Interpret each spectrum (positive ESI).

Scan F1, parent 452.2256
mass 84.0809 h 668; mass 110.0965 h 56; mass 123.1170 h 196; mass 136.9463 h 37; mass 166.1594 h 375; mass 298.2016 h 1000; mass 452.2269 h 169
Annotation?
[M+Na]+ of C21H35NO8; best candidate, uncertain: COC(=O)CCC(=O)OCCN1C(C)(C)CC(OC(=O)CCC(=O)OC)CC1(C)C. Confidence 0.52. Observed at 3.1 min.
Annotated peaks: 452.2269 = C21H35NNaO8+ precursor; 298.2016 = C16H28NO4+; 166.1594 = C11H20N+; 123.1170 = C9H15+; 110.0965 = C7H12N+; 84.0809 = C5H10N+
Structure candidates for C21H35NO8 [M+Na]+, most likely first: COC(=O)CCC(=O)OCCN1C(C)(C)CC(OC(=O)CCC(=O)OC)CC1(C)C 0.52; other 0.48

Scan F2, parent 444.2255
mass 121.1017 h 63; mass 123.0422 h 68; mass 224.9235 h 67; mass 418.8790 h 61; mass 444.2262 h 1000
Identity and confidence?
Ion C25H31N3NaO3+, likely [M+Na]+ of C25H31N3O3; structure open. Another ion of the same compound would help confirm this. Confidence 0.72. Observed at 4.8 min.
Annotated peaks: 444.2262 = C25H31N3NaO3+ precursor; 123.0422 = C5H8NaO2+; 121.1017 = C9H13+

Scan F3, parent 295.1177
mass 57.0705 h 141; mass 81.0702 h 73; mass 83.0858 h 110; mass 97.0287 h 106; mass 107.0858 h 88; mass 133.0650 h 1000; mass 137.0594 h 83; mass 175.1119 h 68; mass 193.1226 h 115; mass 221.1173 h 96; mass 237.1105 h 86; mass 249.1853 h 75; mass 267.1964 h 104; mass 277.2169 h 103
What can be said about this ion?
Best ion formula, uncertain: C15H19O6+. Confidence 0.76. Observed at 5.5 min.
Annotated peaks: 221.1173 = C13H17O3+ (loss of C2H2O3); 193.1226 = C12H17O2+; 175.1119 = C12H15O+; 137.0594 = C8H9O2+; 133.0650 = C9H9O+; 107.0858 = C8H11+; 97.0287 = C5H5O2+; 83.0858 = C6H11+; 81.0702 = C6H9+; 57.0705 = C4H9+

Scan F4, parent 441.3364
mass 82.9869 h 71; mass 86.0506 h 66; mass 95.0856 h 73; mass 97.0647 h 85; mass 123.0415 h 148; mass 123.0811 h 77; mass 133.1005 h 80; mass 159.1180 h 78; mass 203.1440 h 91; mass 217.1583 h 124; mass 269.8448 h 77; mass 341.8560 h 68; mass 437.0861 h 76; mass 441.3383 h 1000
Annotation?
Best ion formula, uncertain: C29H45O3+. Observed at 6.7 min.

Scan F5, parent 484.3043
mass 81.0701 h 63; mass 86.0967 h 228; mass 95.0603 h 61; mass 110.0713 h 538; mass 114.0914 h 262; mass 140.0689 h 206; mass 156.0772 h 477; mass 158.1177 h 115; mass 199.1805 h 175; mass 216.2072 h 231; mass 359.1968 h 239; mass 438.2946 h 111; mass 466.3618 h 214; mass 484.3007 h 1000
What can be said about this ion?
Low-mass fragments fit 158.1177 C8H16NO2+, 156.0772 C6H10N3O2+, 114.0914 C6H12NO+, 110.0713 C5H8N3+, 95.0603 C5H7N2+, 86.0967 C5H12N+, 81.0701 C6H9+. Commonly read as 110.0713 (histidine immonium), 86.0967 (leucine or isoleucine immonium), though other structures fit. No confident formula. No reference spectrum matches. Observed at 3.6 min.

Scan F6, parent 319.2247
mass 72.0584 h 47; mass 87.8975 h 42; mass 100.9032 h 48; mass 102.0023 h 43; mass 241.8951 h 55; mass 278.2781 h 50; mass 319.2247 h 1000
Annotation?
Best ion formula, uncertain: C18H32NaO3+. A better scan would help confirm this. Observed at 5.8 min.

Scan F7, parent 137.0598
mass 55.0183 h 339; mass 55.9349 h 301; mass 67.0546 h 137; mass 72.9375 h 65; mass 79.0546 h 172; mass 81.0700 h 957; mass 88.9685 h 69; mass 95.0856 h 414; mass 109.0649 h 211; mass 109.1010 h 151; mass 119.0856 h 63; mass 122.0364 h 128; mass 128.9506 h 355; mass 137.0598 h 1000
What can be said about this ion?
Composition C8H9O2+; not identified further. A better scan would help confirm this. Confidence 0.98. Observed at 5.8 min.
Annotated peaks: 137.0598 = C8H9O2+ precursor; 122.0364 = C7H6O2+•; 109.0649 = C7H9O+ (loss of CO); 81.0700 = C6H9+ (loss of C2O2); 79.0546 = C6H7+ (loss of C2H2O2); 67.0546 = C5H7+ (loss of C3H2O2); 55.0183 = C3H3O+ (loss of C5H6O)
Structure candidates for C8H8O2 [M+H]+, most likely first: 2,5-Dimethyl-1,4-benzoquinone, CC1=CC(=O)C(C)=CC1=O 0.14; Phenylacetic acid, O=C(O)Cc1ccccc1 0.05; other 0.81

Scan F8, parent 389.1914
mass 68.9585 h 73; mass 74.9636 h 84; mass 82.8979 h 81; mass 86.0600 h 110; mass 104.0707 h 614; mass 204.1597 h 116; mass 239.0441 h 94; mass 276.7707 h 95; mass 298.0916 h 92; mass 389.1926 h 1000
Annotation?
Low-mass fragments fit 104.0707 C4H10NO2+, 86.0600 C4H8NO+. No confident formula. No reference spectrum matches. Observed at 3.8 min.

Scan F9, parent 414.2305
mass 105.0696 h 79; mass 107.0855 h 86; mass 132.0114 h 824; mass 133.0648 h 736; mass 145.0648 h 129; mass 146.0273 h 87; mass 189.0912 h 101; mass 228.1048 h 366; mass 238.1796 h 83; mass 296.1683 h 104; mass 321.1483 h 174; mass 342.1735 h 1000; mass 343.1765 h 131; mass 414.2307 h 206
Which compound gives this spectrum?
Composition C21H36NO5S+; not identified further. A better scan would help confirm this. Confidence 0.91. Observed at 4.3 min.
Annotated peaks: 414.2307 = C21H36NO5S+ precursor; 342.1735 = C17H28NO4S+ (loss of C4H8O); 296.1683 = C16H26NO2S+; 238.1796 = C14H24NO2+; 228.1048 = C11H18NO2S+; 189.0912 = C12H13O2+; 146.0273 = C5H8NO2S+; 145.0648 = C10H9O+; 133.0648 = C9H9O+; 132.0114 = C4H6NO2S+; 107.0855 = C8H11+; 105.0696 = C8H9+

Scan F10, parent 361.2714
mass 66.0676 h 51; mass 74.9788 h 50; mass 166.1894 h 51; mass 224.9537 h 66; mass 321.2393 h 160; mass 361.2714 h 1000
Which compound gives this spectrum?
Best ion formula, uncertain: C21H38NaO3+. Observed at 7.1 min.

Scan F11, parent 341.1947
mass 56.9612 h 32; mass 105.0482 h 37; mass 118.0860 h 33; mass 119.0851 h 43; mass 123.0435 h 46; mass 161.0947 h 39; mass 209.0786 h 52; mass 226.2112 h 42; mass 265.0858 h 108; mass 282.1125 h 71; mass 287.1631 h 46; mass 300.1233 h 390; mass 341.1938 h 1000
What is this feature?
Precursor loses 3 H2O to 287.1631. Low-mass fragments fit 118.0860 C5H12NO2+. No confident formula. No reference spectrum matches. Observed at 3.0 min.

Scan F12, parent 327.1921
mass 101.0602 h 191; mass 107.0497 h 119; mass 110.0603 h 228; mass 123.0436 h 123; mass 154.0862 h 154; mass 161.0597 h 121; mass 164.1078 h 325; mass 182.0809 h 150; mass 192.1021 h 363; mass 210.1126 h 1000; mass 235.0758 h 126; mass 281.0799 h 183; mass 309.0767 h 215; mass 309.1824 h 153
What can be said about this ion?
Precursor loses H2O to 309.1824. Low-mass fragments fit 154.0862 C8H12NO2+, 110.0603 C6H8NO+, 107.0497 C7H7O+, 101.0602 C5H9O2+. No confident formula. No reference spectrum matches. Observed at 2.3 min.

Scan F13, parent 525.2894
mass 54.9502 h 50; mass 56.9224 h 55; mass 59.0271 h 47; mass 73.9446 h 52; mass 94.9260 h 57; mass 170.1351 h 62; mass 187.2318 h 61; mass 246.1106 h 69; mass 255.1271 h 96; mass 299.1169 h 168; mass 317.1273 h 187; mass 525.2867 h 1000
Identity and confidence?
Best ion formula, uncertain: C22H46NaO12+. Another ion of the same compound would help confirm this. Observed at 2.9 min.

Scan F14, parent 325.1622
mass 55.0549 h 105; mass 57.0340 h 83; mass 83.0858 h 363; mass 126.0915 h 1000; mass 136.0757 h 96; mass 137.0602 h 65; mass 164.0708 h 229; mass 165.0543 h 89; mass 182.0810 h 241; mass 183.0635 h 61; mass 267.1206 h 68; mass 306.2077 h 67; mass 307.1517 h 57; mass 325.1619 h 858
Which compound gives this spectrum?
Best ion formula, uncertain: C15H26NaO6+. Observed at 2.9 min.

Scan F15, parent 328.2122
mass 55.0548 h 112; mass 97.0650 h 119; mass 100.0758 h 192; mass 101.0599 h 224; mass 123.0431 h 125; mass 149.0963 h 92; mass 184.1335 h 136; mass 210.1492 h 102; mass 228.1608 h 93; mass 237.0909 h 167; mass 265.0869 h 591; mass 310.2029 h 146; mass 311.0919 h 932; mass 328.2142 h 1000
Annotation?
Precursor loses H2O to 310.2029. Low-mass fragments fit 149.0963 C10H13O+, 101.0599 C5H9O2+, 100.0758 C5H10NO+, 97.0650 C6H9O+, 55.0548 C4H7+. No confident formula. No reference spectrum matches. Observed at 2.8 min.

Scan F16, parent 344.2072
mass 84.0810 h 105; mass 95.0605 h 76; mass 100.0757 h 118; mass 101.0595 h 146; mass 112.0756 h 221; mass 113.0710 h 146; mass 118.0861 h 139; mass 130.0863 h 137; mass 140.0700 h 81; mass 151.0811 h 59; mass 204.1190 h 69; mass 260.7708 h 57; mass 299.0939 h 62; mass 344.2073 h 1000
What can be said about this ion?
Best ion formula, uncertain: C17H30NO6+. Another ion of the same compound would help confirm this. Confidence 0.56. Observed at 2.4 min.
Annotated peaks: 344.2073 = C17H30NO6+ precursor; 140.0700 = C7H10NO2+; 130.0863 = C6H12NO2+; 118.0861 = C5H12NO2+; 112.0756 = C6H10NO+; 101.0595 = C5H9O2+; 100.0757 = C5H10NO+; 84.0810 = C5H10N+

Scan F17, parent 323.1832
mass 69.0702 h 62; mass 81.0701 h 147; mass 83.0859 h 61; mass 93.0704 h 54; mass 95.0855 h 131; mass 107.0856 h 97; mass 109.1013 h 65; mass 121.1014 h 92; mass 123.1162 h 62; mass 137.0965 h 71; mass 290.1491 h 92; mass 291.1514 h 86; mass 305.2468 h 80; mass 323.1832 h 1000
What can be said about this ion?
Low-mass fragments fit 137.0965 C9H13O+, 121.1014 C9H13+, 109.1013 C8H13+, 107.0856 C8H11+, 95.0855 C7H11+, 93.0704 C7H9+, 83.0859 C6H11+, 81.0701 C6H9+, 69.0702 C5H9+. Ranked ion formulas (unconfirmed): C16H28NaO5+, score 0.09. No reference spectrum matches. Observed at 4.6 min.

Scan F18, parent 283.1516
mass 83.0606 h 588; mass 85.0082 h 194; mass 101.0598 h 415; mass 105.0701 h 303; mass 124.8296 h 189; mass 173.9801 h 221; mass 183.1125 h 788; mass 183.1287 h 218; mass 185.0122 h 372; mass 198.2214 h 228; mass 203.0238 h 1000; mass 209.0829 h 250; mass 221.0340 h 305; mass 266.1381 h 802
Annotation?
Low-mass fragments fit 105.0701 C8H9+, 101.0598 C5H9O2+, 83.0606 C4H7N2+. No confident formula. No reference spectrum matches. Observed at 0.8 min.

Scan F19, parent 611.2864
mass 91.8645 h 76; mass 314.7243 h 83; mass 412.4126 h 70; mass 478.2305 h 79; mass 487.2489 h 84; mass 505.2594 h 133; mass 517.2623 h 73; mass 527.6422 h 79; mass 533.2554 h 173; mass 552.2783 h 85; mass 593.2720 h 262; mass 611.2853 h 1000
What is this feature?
Best ion formula, uncertain: C35H39N4O6+. Observed at 7.7 min.

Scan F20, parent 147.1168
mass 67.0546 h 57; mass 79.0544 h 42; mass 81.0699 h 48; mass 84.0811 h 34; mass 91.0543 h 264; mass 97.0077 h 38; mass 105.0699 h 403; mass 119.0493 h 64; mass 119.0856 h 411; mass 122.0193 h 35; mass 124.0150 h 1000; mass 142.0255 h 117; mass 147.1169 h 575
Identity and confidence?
Composition C11H15+; not identified further. Observed at 4.0 min.

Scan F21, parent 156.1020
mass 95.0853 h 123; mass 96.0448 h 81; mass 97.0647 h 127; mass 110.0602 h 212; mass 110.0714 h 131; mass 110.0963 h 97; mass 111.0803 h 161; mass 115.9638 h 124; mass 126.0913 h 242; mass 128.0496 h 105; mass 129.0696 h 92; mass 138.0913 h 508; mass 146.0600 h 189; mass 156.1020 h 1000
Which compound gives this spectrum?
Ion C8H14NO2+, likely [M+H]+ of C8H13NO2; structure open. Confidence 0.74. Observed at 1.3 min.
Annotated peaks: 156.1020 = C8H14NO2+ precursor; 138.0913 = C8H12NO+ (loss of H2O); 126.0913 = C7H12NO+ (loss of CH2O); 111.0803 = C7H11O+ (loss of CH3NO); 110.0963 = C7H12N+ (loss of CH2O2); 110.0602 = C6H8NO+ (loss of C2H6O); 97.0647 = C6H9O+ (loss of C2H5NO); 96.0448 = C5H6NO+ (loss of C3H8O); 95.0853 = C7H11+ (loss of CH3NO2)

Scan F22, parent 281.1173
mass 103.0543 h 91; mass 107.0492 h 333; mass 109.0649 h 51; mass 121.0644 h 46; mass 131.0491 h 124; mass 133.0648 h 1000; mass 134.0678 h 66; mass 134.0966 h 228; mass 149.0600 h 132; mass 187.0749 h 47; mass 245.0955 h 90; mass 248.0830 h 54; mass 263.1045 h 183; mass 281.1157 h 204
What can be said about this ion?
Composition C18H17O3+; not identified further. Confidence 0.98. Observed at 3.5 min.
Annotated peaks: 281.1157 = C18H17O3+ precursor; 245.0955 = C18H13O+ (loss of 2 H2O); 187.0749 = C12H11O2+ (loss of C6H6O); 149.0600 = C9H9O2+; 133.0648 = C9H9O+; 131.0491 = C9H7O+; 121.0644 = C8H9O+; 109.0649 = C7H9O+; 107.0492 = C7H7O+; 103.0543 = C8H7+
Structure candidates for C18H18O4 [M+H-H2O]+, most likely first: Enterolactone, O=C1OCC(Cc2cccc(O)c2)C1Cc1cccc(O)c1 0.30; other 0.70

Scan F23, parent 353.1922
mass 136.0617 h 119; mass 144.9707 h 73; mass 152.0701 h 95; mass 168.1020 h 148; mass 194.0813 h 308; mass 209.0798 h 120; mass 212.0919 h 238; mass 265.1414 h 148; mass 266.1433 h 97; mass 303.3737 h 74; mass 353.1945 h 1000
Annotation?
Best ion formula, uncertain: C17H30NaO6+. A better scan would help confirm this. Observed at 2.7 min.

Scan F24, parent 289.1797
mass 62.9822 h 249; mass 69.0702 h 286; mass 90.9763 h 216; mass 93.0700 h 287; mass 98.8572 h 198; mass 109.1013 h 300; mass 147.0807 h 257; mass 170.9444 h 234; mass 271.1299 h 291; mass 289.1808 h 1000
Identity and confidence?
Best ion formula, uncertain: C18H25O3+. Observed at 3.0 min.

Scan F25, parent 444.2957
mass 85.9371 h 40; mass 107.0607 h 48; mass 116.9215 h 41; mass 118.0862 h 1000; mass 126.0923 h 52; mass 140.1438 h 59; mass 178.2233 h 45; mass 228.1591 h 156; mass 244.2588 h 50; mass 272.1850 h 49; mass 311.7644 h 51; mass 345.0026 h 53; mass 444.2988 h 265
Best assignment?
Ranked ion formulas (unconfirmed): C23H42NO7+, score 0.55. Under C23H42NO7+: assigned ions: 272.1850 C14H26NO4+, 228.1591 C12H22NO3+. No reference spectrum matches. Observed at 3.3 min.

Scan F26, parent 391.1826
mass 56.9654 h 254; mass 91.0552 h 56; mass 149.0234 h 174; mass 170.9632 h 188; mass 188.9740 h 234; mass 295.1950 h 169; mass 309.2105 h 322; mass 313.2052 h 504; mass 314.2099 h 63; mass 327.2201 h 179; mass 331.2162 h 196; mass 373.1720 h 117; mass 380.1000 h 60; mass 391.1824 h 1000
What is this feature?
Precursor loses H2O to 373.1720. No confident formula. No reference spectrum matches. Observed at 6.1 min.

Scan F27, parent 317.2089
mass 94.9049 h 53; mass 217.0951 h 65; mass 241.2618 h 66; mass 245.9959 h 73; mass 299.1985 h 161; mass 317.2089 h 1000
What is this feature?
Best ion formula, uncertain: C18H30NaO3+. A better scan would help confirm this. Observed at 5.9 min.

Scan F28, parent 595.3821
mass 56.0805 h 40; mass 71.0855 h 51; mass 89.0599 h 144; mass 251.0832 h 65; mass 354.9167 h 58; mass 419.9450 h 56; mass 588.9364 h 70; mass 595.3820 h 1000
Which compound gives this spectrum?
Tentatively CCCCCCCCCc1ccc(OCCOCCOCCOCCOCCOCCOCCOCCO)cc1 or a related isomer (C31H56O9, [M+Na]+). Another ion of the same compound would help confirm this. Confidence 0.51. Observed at 6.8 min.
Annotated peaks: 595.3820 = C31H56NaO9+ precursor; 71.0855 = C5H11+

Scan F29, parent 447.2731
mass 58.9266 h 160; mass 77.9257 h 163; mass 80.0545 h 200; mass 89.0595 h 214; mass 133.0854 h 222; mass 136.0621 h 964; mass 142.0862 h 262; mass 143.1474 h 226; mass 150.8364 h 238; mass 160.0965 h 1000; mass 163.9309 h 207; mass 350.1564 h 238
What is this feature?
Low-mass fragments fit 160.0965 C7H14NO3+, 142.0862 C7H12NO2+, 136.0621 C5H6N5+, 89.0595 C4H9O2+. Commonly read as 136.0621 (protonated adenine), 89.0595 (polyethylene glycol unit), though other structures fit. No confident formula. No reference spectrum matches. Observed at 3.9 min.

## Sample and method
MS platform: Q Exactive
Sample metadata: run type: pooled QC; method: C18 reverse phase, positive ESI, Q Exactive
Study: SD Zoo - Rhino fecal samples 2019
